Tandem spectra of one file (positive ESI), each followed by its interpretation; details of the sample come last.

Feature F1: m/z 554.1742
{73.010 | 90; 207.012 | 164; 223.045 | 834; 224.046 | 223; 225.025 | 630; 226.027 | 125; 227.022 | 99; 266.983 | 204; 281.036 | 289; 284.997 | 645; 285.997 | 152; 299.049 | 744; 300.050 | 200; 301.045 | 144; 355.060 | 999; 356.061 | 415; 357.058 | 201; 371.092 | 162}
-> Best ion formula, uncertain: C26H29ClN7O3S+. This ion alone may not settle the call. Eluted at 373 s.
Fragment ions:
  207.012 C10H7O3S+
  225.025 C10H10ClN2S+
  227.022 C9H8ClN2O3+
  301.045 C17H14ClOS+
  371.092 C16H15N6O3S+ loss of C10H14ClN

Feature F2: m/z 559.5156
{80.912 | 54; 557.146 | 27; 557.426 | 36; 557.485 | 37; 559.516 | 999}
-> Likely inorganic or metal-containing ion. This scan alone may not settle the call. Eluted at 429 s.

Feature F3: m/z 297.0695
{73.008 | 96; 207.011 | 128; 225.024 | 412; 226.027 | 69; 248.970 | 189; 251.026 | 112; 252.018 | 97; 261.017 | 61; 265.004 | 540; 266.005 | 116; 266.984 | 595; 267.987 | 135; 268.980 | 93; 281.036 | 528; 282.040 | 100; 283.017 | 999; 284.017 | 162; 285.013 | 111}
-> Likely metal adduct ion. Eluted at 347 s.

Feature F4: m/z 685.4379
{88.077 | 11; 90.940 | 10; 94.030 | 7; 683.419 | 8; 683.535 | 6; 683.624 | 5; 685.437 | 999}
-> The ion is C42H63NaO4P+. This ion alone may not settle the call. Eluted at 495 s.

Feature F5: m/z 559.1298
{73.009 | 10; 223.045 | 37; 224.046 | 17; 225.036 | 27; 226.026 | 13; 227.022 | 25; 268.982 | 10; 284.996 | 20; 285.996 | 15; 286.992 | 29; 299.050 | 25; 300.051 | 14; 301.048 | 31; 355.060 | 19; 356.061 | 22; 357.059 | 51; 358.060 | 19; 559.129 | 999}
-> Best ion formula, uncertain: C26H25ClN6NaO3S+. This scan alone may not settle the call. Eluted at 373 s.
Ranked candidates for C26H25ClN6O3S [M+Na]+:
  0.08 N#CCCN(C1CCCC1)S(=O)(=O)c1ccc(Nc2ncc3c(n2)-c2ccc(Cl)cc2NC(=O)C3)cc1
  0.03 [C-]#[N+]CCN(C1CCCC1)S(=O)(=O)c1ccc(Nc2ncc3c(n2)-c2ccc(Cl)cc2NC(=O)C3)cc1
  0.89 other
Fragment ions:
  357.059 C22H13O3S+
  559.129 C26H25ClN6NaO3S+ precursor

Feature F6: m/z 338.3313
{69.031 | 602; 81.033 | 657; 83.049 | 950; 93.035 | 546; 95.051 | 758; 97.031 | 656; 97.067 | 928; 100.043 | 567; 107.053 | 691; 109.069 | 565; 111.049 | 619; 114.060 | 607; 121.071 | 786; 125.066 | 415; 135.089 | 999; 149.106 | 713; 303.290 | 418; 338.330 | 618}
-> Fragments with one fitting formula: 83.049 C5H7O+, 81.033 C5H5O+. No confident formula. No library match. Eluted at 408 s.

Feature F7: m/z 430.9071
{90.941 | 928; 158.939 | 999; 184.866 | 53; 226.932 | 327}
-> Likely inorganic or metal-containing ion. Eluted at 556 s.

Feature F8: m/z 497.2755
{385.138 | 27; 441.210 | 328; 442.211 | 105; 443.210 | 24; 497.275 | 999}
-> Best ion formula, uncertain: C26H34N8NaO+. This scan alone may not settle the call. Eluted at 343 s.

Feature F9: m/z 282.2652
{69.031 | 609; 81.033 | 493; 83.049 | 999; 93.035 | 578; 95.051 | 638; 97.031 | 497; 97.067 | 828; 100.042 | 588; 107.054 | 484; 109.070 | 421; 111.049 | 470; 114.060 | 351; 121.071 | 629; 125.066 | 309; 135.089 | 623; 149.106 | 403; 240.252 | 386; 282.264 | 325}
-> Fragments with one fitting formula: 81.033 C5H5O+. No confident formula. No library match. Eluted at 358 s.

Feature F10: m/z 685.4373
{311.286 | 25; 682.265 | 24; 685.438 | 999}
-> Likely Tris(2,4-di-tert-butylphenyl)phosphate, CC(C)(C)c1ccc(OP(=O)(Oc2ccc(C(C)(C)C)cc2C(C)(C)C)Oc2ccc(C(C)(C)C)cc2C(C)(C)C)c(C(C)(C)C)c1 (C42H63O4P, [M+Na]+). This ion alone may not settle the call. Eluted at 364 s.

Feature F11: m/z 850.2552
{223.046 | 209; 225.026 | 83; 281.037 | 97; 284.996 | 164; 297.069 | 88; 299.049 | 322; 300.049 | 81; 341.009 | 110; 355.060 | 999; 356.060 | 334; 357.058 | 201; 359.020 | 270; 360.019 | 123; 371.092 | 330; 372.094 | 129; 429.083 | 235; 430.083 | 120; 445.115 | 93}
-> Best ion formula, uncertain: C42H44NO18+. This ion alone may not settle the call. Eluted at 453 s.
Fragment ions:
  223.046 C7H11O8+
  284.996 C6H7NO12+•
  356.060 C14H14NO10+
  360.019 C12H10NO12+
  371.092 C23H15O5+
  429.083 C21H17O10+
  430.083 C13H20NO15+

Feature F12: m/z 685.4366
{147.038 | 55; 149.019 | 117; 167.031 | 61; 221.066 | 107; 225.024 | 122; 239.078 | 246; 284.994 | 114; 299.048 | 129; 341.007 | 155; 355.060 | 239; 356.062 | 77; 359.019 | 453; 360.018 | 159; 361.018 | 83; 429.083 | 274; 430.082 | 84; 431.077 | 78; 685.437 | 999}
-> Best ion formula, uncertain: C37H67O7P2+. This scan alone may not settle the call. Eluted at 442 s.

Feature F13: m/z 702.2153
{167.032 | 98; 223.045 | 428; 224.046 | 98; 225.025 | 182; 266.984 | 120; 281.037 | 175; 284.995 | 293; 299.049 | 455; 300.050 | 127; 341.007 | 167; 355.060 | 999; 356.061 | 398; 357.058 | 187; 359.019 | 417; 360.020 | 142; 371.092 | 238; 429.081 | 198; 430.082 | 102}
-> Candidate ion formulas, none certain: C30H35F3N3O13+, score 0.75; C32H36N3O15+, score 0.23. The first would be C30H34F3N3O13 as [M+H]+. Assuming C30H35F3N3O13+: assigned ions: 225.025 C6H9O9+, 223.045 C7H11O8+, 167.032 C6H6F3O2+. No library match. Eluted at 417 s.

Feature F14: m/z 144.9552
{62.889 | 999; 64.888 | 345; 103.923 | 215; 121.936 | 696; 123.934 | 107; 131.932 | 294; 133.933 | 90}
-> Likely inorganic or metal-containing ion. Eluted at 553 s.

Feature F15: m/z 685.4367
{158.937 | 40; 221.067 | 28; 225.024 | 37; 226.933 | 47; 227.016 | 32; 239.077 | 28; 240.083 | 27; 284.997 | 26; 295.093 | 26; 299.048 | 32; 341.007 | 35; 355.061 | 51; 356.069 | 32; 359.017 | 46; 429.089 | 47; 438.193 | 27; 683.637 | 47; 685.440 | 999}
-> Best ion formula, uncertain: C42H63NaO4P+. This ion alone may not settle the call. Eluted at 539 s.

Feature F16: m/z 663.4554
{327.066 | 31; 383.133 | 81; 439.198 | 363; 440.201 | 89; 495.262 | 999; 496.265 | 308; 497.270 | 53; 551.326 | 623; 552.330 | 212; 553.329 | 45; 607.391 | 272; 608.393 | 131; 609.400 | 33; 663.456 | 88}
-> The ion is C42H64O4P+. This scan alone may not settle the call. Eluted at 404 s.

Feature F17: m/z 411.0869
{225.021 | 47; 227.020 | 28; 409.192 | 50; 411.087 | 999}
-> Likely inorganic or metal-containing ion. This scan alone may not settle the call. Eluted at 319 s.

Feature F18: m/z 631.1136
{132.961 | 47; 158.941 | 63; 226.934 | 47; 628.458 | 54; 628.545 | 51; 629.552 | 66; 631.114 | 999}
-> Likely inorganic or metal-containing ion. Eluted at 490 s.

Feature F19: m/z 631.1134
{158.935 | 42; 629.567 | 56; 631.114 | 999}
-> Likely inorganic or metal-containing ion. This scan alone may not settle the call. Eluted at 493 s.

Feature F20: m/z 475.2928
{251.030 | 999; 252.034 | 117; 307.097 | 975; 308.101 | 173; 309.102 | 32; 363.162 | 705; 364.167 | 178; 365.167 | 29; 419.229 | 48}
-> Best ion formula, uncertain: C26H35N8O+. This ion alone may not settle the call. Much of the strong signal is not assigned to this ion. Eluted at 341 s.

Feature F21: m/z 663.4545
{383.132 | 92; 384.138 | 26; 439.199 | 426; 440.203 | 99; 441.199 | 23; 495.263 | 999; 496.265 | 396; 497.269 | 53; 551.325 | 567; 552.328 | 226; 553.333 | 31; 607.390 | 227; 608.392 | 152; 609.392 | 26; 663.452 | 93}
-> The ion is C42H64O4P+. This scan alone may not settle the call. Eluted at 501 s.

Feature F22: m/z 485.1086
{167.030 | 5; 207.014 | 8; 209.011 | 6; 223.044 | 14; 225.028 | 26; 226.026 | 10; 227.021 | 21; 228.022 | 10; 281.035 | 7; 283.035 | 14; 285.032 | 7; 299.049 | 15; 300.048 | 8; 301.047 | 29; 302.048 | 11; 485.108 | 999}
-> Likely siloxane background ion. This scan alone may not settle the call. Eluted at 347 s.

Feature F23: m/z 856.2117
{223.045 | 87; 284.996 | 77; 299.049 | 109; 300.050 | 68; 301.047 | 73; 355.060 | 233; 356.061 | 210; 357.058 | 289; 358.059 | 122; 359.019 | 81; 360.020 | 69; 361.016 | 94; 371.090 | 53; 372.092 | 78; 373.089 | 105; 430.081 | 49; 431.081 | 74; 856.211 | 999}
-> Best ion formula, uncertain: C42H40NaO18+. What was isolated is the M+1 isotope of that ion. Eluted at 454 s.

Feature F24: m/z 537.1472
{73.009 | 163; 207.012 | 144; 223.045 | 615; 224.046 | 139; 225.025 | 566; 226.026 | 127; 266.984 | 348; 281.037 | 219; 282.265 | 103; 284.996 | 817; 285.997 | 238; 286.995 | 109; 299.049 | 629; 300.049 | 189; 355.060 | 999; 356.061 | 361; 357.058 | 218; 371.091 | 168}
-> Best ion formula, uncertain: C26H26ClN6O3S+. This ion alone may not settle the call. Eluted at 373 s.
Fragment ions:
  223.045 C14H9NS+•
  225.025 C10H10ClN2S+
  300.049 C19H10NOS+

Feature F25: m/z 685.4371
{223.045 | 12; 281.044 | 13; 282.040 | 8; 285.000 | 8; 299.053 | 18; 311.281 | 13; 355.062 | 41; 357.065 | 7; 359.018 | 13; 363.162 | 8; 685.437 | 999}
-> Best ion formula, uncertain: C42H63NaO4P+. This ion alone may not settle the call. Eluted at 381 s.

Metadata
MS platform: impact HD
Preparation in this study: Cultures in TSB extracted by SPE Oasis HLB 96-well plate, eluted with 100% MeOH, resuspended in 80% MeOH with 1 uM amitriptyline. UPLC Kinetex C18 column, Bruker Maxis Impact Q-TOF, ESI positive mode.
Run details: run type: pooled QC
Dataset: Human Skin Microbiome Isolates
Keywords: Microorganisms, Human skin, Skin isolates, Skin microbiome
